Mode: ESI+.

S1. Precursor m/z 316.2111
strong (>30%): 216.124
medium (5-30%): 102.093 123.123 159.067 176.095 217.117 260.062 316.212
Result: [M+H]+ of C16H29NO5; best candidate, uncertain: COC(=O)CCC(=O)OCCN1C(C)(C)CC(O)CC1(C)C. Likely class: Fatty Acyls. A better scan would help confirm this. Eluted at 1.4 min.
Peak assignments: 316.212 C16H30NO5+ (precursor); 216.124 C10H18NO4+; 159.067 C10H9NO+•
Possible structures for C16H29NO5 [M+H]+ (probability): COC(=O)CCC(=O)OCCN1C(C)(C)CC(O)CC1(C)C (67%); C=C(CC(=O)OC)OOCCN1C(C)(C)CC(O)CC1(C)C (3%); not listed (30%)

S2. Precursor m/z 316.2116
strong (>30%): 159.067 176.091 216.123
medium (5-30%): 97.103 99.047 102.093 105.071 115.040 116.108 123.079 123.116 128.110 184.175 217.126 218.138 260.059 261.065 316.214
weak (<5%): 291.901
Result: [M+H]+ of C16H29NO5; best candidate, uncertain: COC(=O)CCC(=O)OCCN1C(C)(C)CC(O)CC1(C)C. Likely class: Fatty Acyls. A better scan would help confirm this. Eluted at 1.4 min.
Peak assignments: 316.214 C16H30NO5+ (precursor); 218.138 C10H20NO4+ loss of C6H10O; 216.123 C10H18NO4+; 176.091 C7H14NO4+; 116.108 C6H14NO+; 115.040 C5H7O3+; 105.071 C8H9+
Possible structures for C16H29NO5 [M+H]+ (probability): COC(=O)CCC(=O)OCCN1C(C)(C)CC(O)CC1(C)C (67%); C=C(CC(=O)OC)OOCCN1C(C)(C)CC(O)CC1(C)C (3%); not listed (30%)

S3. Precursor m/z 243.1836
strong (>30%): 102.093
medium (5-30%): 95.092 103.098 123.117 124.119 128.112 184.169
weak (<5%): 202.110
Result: Small ions: 123.117 C9H15+, 102.093 C5H12NO+. Eluted at 2.4 min.

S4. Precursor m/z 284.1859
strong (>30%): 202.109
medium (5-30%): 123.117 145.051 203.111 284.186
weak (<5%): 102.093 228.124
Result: Tentative composition C15H26NO4+. A better scan would help confirm this. Eluted at 2.9 min.
Peak assignments: 284.186 C15H26NO4+ (precursor); 228.124 C11H18NO4+ loss of C4H8; 202.109 C9H16NO4+ loss of C6H10; 145.051 C6H9O4+; 123.117 C9H15+; 102.093 C5H12NO+

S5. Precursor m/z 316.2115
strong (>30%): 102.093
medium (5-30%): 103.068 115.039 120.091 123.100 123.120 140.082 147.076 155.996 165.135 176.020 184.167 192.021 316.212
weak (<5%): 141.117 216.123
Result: Tentative composition C16H30NO5+. Some main peaks are unassigned, so the spectrum may be mixed. Eluted at 2.2 min.

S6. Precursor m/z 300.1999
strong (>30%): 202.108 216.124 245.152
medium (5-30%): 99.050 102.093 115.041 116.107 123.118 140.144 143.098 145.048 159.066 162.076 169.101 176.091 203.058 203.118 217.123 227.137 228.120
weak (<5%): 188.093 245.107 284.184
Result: Small ions: 140.144 C9H18N+, 102.093 C5H12NO+. Eluted at 2.7 min.

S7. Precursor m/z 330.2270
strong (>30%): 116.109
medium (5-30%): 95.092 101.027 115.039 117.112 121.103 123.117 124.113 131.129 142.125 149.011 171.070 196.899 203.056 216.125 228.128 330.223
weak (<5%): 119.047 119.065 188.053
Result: Tentative composition C17H32NO5+. A better scan would help confirm this. Some main peaks are unassigned, so the spectrum may be mixed. Eluted at 2.7 min.

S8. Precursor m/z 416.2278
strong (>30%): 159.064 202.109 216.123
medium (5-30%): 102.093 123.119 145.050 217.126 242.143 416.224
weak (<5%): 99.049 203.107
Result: Likely formula C20H33NO8 ([M+H]+, ion C20H34NO8+). A better scan would help confirm this. Eluted at 2.8 min.
Peak assignments: 216.123 C10H18NO4+; 203.107 C13H15O2+; 202.109 C9H16NO4+; 145.050 C6H9O4+
Possible structures for C20H33NO8 [M+H]+ (probability): COC(=O)CCC(=O)OC1CC(C)(C)N(CCOC(=O)CCC(=O)O)C(C)(C)C1 (in silico) (17%); not listed (83%)

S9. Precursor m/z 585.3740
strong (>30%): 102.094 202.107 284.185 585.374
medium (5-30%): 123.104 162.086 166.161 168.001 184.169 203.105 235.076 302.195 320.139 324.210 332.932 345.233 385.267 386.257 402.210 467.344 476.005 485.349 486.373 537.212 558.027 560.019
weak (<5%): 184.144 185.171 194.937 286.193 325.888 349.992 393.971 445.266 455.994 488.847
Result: Tentative composition C30H53N2O9+. A better scan would help confirm this. Eluted at 2.6 min.

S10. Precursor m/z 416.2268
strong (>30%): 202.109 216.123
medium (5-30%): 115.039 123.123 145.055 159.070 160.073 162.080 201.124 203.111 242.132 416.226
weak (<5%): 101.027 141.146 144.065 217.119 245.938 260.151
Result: Likely formula C20H33NO8 ([M+H]+, ion C20H34NO8+). A better scan would help confirm this. Eluted at 2.6 min.
Peak assignments: 416.226 C20H34NO8+ (precursor); 260.151 C12H22NO5+; 216.123 C10H18NO4+; 202.109 C9H16NO4+; 144.065 C6H10NO3+; 115.039 C5H7O3+
Possible structures for C20H33NO8 [M+H]+ (probability): COC(=O)CCC(=O)OCCN1C(C)(C)CC(OC(=O)CCC(=O)O)CC1(C)C (in silico) (16%); not listed (84%)

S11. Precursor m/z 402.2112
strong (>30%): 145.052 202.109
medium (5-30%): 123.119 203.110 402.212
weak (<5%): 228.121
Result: Likely formula C20H27N5O4 ([M+H]+, ion C20H28N5O4+). A better scan would help confirm this. Eluted at 2.2 min.
Peak assignments: 402.212 C20H28N5O4+ (precursor); 145.052 C7H5N4+

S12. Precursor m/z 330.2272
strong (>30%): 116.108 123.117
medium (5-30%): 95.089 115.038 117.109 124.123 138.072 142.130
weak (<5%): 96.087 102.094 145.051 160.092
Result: Tentative composition C17H32NO5+. A better scan would help confirm this. Eluted at 2.7 min.
Peak assignments: 123.117 C9H15+; 116.108 C6H14NO+; 115.038 C5H7O3+

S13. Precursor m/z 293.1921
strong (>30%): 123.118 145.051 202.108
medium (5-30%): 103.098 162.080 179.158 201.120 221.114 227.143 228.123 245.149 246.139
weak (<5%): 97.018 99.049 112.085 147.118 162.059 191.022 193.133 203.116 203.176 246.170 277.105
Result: Small ions: 123.118 C9H15+, 103.098 C3H11N4+. Eluted at 2.4 min.

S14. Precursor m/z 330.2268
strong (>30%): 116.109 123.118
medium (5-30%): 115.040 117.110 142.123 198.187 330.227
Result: Composition C17H32NO5+; not identified further. A better scan would help confirm this. Some main peaks are unassigned, so the spectrum may be mixed. Eluted at 2.8 min.

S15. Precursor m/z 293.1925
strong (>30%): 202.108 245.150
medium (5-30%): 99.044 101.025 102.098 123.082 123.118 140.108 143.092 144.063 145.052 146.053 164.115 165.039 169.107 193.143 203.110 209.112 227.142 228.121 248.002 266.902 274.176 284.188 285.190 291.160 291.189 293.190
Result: Small ions: 123.082 C8H11O+. Eluted at 2.5 min.

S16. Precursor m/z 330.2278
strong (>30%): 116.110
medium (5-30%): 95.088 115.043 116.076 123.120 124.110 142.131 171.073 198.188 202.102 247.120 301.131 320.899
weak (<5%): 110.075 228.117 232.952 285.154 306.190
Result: Composition C17H32NO5+; not identified further. A better scan would help confirm this. Some main peaks are unassigned, so the spectrum may be mixed. Eluted at 2.7 min.

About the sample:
Species named by the depositors: Trachymyrmex septentrionalis
Instrument: maXis
Study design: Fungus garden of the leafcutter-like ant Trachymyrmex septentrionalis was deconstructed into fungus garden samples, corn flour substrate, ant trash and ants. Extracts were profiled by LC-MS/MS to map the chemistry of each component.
Material: corn flour
Extract: dichloromethane:methanol 2:1
Method: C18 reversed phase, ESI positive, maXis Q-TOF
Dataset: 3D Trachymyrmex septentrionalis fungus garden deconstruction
